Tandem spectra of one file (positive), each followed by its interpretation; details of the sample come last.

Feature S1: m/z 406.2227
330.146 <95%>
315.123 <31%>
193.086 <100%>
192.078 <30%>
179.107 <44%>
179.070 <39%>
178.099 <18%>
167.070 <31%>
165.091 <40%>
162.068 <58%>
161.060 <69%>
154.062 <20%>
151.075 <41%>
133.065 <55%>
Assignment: Tentatively C=CCc1cc(OC)c(OC(C)C(O)c2ccc(OC)c(OC)c2)c(OC)c1 or a related isomer (C22H28O6, [M+NH4]+). Retention time: 9.8 min.
Peak assignments: 330.146: C19H22O5+•; 193.086: C11H13O3+; 192.078: C11H12O3+•; 179.107: C11H15O2+; 179.070: C10H11O3+; 178.099: C11H14O2+•; 167.070: C9H11O3+; 165.091: C10H13O2+; 162.068: C10H10O2+•; 161.060: C10H9O2+; 154.062: C8H10O3+•; 151.075: C9H11O2+; 133.065: C9H9O+

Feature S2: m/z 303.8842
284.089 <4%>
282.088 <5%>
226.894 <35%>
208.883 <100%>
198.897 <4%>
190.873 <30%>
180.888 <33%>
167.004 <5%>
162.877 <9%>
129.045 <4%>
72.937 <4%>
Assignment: Likely inorganic or metal-containing ion. Retention time: 9.9 min.

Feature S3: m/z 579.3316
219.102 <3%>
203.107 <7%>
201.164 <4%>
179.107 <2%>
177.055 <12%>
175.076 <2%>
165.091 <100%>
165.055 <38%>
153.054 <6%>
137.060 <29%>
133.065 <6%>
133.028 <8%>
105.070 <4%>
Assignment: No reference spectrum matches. Candidate ion formulas, none certain: C35H47O7+, score 0.81. Assuming C35H47O7+: assigned ions: 203.107 C13H15O2+, 177.055 C10H9O3+, 165.091 C10H13O2+, 165.055 C9H9O3+, 153.054 C8H9O3+, 137.060 C8H9O2+, 133.065 C9H9O+, 133.028 C8H5O2+. Retention time: 9.8 min.

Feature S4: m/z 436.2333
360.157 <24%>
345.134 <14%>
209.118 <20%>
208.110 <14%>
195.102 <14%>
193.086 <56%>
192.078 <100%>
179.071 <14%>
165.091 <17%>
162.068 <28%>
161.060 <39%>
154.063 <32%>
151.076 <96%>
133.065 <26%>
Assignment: Tentatively C=CCc1cc(OC)c(OC(C)C(O)c2cc(OC)c(OC)c(OC)c2)c(OC)c1 or a related isomer (C23H30O7, [M+NH4]+). Retention time: 9.7 min.
Peak assignments: 360.157: C20H24O6+•; 209.118: C12H17O3+; 208.110: C12H16O3+•; 195.102: C11H15O3+; 193.086: C11H13O3+; 192.078: C11H12O3+•; 179.071: C10H11O3+; 165.091: C10H13O2+; 162.068: C10H10O2+•; 161.060: C10H9O2+; 154.063: C8H10O3+•; 151.076: C9H11O2+; 133.065: C9H9O+

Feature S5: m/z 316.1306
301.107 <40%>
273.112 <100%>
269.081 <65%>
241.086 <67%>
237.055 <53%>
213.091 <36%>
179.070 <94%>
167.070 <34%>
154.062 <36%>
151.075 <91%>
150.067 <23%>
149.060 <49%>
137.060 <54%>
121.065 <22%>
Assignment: Probably not a sample metabolite as such: calcium adduct ion, CaC12H24N2O5+. Retention time: 9.6 min.

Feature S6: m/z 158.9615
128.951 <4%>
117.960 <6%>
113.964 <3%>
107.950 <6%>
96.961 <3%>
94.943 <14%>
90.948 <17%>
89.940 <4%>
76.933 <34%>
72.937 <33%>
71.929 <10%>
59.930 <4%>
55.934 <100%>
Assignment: Likely inorganic or metal-containing ion. Retention time: 9.9 min.

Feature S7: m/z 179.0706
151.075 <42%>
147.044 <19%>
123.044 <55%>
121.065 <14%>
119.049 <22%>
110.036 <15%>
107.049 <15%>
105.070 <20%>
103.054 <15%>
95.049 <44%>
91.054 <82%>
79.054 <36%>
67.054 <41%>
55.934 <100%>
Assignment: Composition C10H11O3+; not identified further. Retention time: 9.6 min.
Peak assignments: 151.075: C9H11O2+ loss of CO; 147.044: C9H7O2+ loss of CH4O; 123.044: C7H7O2+ loss of C3H4O; 121.065: C8H9O+ loss of C2H2O2; 119.049: C8H7O+ loss of C2H4O2; 110.036: C6H6O2+•; 107.049: C7H7O+ loss of C3H4O2; 105.070: C8H9+ loss of C2H2O3; 103.054: C8H7+ loss of C2H4O3; 95.049: C6H7O+ loss of C4H4O2; 91.054: C7H7+ loss of C3H4O3; 79.054: C6H7+ loss of C4H4O3; 67.054: C5H7+ loss of C5H4O3

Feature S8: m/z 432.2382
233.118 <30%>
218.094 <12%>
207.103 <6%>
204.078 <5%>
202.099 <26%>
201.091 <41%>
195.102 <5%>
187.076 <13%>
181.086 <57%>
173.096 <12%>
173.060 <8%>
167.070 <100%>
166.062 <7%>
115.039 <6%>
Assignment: Tentative composition C24H34NO6+. This ion alone may not settle the call. Retention time: 9.8 min.
Peak assignments: 233.118: C14H17O3+ loss of C10H17NO3; 218.094: C13H14O3+•; 202.099: C13H14O2+•; 201.091: C13H13O2+; 195.102: C11H15O3+; 187.076: C12H11O2+; 181.086: C10H13O3+; 173.096: C12H13O+; 173.060: C11H9O2+; 167.070: C9H11O3+; 115.039: C5H7O3+

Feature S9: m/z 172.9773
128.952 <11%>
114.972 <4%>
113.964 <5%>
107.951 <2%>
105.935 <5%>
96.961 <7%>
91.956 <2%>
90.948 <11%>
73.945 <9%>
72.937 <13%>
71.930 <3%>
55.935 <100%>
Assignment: Likely inorganic or metal-containing ion. Retention time: 9.9 min.

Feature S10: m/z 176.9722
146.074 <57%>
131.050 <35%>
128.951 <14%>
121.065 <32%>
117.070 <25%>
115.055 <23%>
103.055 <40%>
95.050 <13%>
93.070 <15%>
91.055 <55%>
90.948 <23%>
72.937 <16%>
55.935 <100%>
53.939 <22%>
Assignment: Likely inorganic or metal-containing ion. A better scan would help confirm this. Retention time: 9.7 min.

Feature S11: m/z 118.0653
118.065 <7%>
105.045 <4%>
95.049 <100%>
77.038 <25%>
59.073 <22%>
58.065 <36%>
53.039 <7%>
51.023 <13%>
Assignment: Tentative composition C8H8N+. Some main peaks are unassigned, so the spectrum may be mixed. Retention time: 9.5 min.

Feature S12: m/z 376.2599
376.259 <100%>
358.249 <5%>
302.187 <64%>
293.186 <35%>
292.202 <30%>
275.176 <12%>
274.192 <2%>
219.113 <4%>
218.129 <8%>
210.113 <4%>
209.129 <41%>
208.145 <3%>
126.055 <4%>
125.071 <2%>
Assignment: [M+H]+ of C21H33N3O3; best candidate, uncertain: CC(C)(C)C(=O)Nc1cc(NC(=O)C(C)(C)C)cc(NC(=O)C(C)(C)C)c1. Class: Benzene and substituted derivatives. Retention time: 9.6 min.
Candidates for C21H33N3O3 [M+H]+, with the chance of each: CC(C)(C)C(=O)Nc1cc(NC(=O)C(C)(C)C)cc(NC(=O)C(C)(C)C)c1, p=0.70; something else, p=0.30
Peak assignments: 376.259: precursor; 358.249: C21H32N3O2+ loss of H2O; 302.187: C17H24N3O2+ loss of C4H10O; 293.186: C16H25N2O3+ loss of C5H9N; 292.202: C16H26N3O2+ loss of C5H8O; 275.176: C16H23N2O2+ loss of C5H11NO; 219.113: C12H15N2O2+ loss of C9H19NO; 218.129: C12H16N3O+ loss of C9H18O2; 210.113: C11H16NO3+ loss of C10H18N2; 209.129: C11H17N2O2+ loss of C10H17NO; 208.145: C11H18N3O+ loss of C10H16O2; 126.055: C6H8NO2+

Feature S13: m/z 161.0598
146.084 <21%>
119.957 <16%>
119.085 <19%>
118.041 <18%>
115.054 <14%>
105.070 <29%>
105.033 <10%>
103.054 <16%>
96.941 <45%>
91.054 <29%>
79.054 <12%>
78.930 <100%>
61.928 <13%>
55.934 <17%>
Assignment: Composition C10H9O2+; not identified further. Some main peaks are unassigned, so the spectrum may be mixed. Retention time: 9.7 min.

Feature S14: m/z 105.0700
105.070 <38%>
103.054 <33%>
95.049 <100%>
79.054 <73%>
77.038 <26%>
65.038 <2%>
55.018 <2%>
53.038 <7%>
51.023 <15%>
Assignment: Composition C8H9+; not identified further. Retention time: 9.8 min.

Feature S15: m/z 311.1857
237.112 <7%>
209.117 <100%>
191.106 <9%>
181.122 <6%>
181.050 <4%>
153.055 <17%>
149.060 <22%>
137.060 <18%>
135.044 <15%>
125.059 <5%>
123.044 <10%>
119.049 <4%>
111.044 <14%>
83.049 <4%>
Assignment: Ion C17H27O5+, likely [M+H]+ of C17H26O5; structure open. Retention time: 9.6 min.
Peak assignments: 237.112: C13H17O4+ loss of C4H10O; 209.117: C12H17O3+ loss of C5H10O2; 191.106: C12H15O2+ loss of C5H12O3; 181.122: C11H17O2+ loss of C6H10O3; 153.055: C8H9O3+ loss of C9H18O2; 149.060: C9H9O2+ loss of C8H18O3; 137.060: C8H9O2+ loss of C9H18O3; 135.044: C8H7O2+ loss of C9H20O3; 125.059: C7H9O2+ loss of C10H18O3; 123.044: C7H7O2+ loss of C10H20O3; 119.049: C8H7O+ loss of C9H20O4; 111.044: C6H7O2+

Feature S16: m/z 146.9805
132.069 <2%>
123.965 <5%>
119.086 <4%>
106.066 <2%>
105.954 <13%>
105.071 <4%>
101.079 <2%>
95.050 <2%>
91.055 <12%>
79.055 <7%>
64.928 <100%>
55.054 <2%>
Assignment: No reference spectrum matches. Formula: undetermined. Retention time: 9.5 min.

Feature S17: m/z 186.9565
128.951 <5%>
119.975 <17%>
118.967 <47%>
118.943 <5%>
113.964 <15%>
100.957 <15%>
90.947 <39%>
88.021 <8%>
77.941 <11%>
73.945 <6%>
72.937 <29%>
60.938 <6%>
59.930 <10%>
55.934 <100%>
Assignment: Likely inorganic or metal-containing ion. Retention time: 9.7 min.

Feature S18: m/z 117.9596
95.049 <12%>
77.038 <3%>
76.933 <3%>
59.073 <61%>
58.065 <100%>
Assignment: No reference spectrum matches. Formula: undetermined. Retention time: 9.8 min.

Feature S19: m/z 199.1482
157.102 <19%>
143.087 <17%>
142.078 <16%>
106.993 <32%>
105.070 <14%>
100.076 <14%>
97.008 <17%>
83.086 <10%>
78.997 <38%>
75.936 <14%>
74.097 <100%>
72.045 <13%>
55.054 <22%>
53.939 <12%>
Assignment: Composition C15H19+; not identified further. This ion alone may not settle the call. Some main peaks are unassigned, so the spectrum may be mixed. Retention time: 9.9 min.

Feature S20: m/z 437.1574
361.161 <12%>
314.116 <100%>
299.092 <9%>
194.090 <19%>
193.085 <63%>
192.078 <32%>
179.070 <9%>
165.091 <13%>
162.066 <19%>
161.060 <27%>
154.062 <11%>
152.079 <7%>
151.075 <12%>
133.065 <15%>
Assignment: Tentative composition C23H26NaO7+. This ion alone may not settle the call. Retention time: 9.7 min.

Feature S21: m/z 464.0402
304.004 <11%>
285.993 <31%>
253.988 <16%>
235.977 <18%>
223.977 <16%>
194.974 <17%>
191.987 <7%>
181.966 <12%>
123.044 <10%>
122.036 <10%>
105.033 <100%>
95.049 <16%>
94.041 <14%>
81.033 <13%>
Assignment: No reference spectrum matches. Candidate ion formulas, none certain: C18H14N3O10S+, score 0.24. Small ions: 123.044 C7H7O2+, 95.049 C6H7O+, 81.033 C5H5O+. Retention time: 9.5 min.

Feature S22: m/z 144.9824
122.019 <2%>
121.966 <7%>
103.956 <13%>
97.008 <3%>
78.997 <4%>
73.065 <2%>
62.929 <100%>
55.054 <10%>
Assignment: Likely inorganic or metal-containing ion. Retention time: 9.9 min.

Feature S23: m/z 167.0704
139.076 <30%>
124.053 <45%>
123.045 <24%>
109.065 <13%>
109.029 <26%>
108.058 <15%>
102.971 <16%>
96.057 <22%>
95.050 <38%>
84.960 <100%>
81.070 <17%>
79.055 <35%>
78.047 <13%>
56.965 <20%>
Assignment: Composition C9H11O3+; not identified further. May be an in-source fragment. Retention time: 9.6 min.
Peak assignments: 124.053: C7H8O2+•; 123.045: C7H7O2+ loss of C2H4O; 109.065: C7H9O+ loss of C2H2O2; 109.029: C6H5O2+ loss of C3H6O; 108.058: C7H8O+•; 95.050: C6H7O+ loss of C3H4O2; 81.070: C6H9+ loss of C3H2O3; 79.055: C6H7+ loss of C3H4O3; 78.047: C6H6+•

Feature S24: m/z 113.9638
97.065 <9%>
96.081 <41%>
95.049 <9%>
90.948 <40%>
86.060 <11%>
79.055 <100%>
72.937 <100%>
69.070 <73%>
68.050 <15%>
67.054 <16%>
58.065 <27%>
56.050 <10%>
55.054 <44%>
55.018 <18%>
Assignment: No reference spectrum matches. Formula: undetermined. Retention time: 9.6 min.

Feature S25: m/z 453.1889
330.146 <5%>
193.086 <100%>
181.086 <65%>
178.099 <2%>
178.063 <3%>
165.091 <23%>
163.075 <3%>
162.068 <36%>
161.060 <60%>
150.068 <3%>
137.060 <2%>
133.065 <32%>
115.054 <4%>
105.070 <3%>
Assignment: [M+Na]+ of C24H30O7; probably C=CCc1cc(OC)c(OC(C)C(OC(C)=O)c2ccc(OC)c(OC)c2)c(OC)c1 or a near isomer. Retention time: 9.9 min.
Candidates for C24H30O7 [M+Na]+, with the chance of each: C=CCc1cc(OC)c(OC(C)C(OC(C)=O)c2ccc(OC)c(OC)c2)c(OC)c1, p=0.07; C=CCc1ccc(OC)c(OC(C)C(OC(C)=O)c2ccc(OC)c(OC)c2)c1OC, p=0.06; C=CCc1cc(OC)c(OC)cc1OC(C)C(OC(C)=O)c1ccc(OC)c(OC)c1, p=0.05; something else, p=0.82
Peak assignments: 193.086: C11H13O3+; 181.086: C10H13O3+; 165.091: C10H13O2+; 162.068: C10H10O2+•; 161.060: C10H9O2+; 133.065: C9H9O+; 115.054: C9H7+

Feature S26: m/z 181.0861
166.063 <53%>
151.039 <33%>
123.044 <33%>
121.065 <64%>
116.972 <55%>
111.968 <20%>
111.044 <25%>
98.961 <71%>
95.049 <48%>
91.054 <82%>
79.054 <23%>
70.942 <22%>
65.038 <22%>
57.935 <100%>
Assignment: Composition C10H13O3+; not identified further. Retention time: 9.6 min.
Peak assignments: 166.063: C9H10O3+•; 151.039: C8H7O3+ loss of C2H6; 123.044: C7H7O2+ loss of C3H6O; 121.065: C8H9O+ loss of C2H4O2; 111.044: C6H7O2+ loss of C4H6O; 95.049: C6H7O+ loss of C4H6O2; 91.054: C7H7+ loss of C3H6O3; 79.054: C6H7+ loss of C4H6O3; 65.038: C5H5+ loss of C5H8O3

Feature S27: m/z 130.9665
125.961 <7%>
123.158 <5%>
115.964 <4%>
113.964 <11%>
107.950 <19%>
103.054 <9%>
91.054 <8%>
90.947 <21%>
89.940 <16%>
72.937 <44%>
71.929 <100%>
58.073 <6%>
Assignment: Likely inorganic or metal-containing ion. Retention time: 9.7 min.

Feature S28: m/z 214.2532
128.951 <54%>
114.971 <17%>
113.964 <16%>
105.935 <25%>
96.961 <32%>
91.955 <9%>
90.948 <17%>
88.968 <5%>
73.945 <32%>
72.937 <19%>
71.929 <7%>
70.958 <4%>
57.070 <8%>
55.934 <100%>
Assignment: Likely inorganic or metal-containing ion. Retention time: 9.5 min.

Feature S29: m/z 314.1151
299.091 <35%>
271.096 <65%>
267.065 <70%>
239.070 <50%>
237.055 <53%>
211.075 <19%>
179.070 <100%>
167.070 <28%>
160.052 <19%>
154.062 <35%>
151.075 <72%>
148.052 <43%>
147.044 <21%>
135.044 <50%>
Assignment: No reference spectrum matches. Candidate ion formulas, none certain: C14H21NO5P+, score 0.63. Top candidate: [M+H]+ of C14H20NO5P. Assuming C14H21NO5P+: peaks explained: 211.075 C14H11O2+, 154.062 C4H13NO3P+, 151.075 C9H11O2+, 147.044 C9H7O2+, 135.044 C8H7O2+. Retention time: 9.6 min.

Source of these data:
Source: Piper
MS platform: Orbitrap ID-X
Preparation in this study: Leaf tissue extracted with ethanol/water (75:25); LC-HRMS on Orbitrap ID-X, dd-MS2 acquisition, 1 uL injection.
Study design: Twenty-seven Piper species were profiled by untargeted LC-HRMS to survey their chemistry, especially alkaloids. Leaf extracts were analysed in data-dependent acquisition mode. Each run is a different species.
Extract: ethanol/water 75:25
Method: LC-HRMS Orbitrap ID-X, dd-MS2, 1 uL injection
Material: leaf
Data set: Piper Plants LC-HRMS Screening
Repository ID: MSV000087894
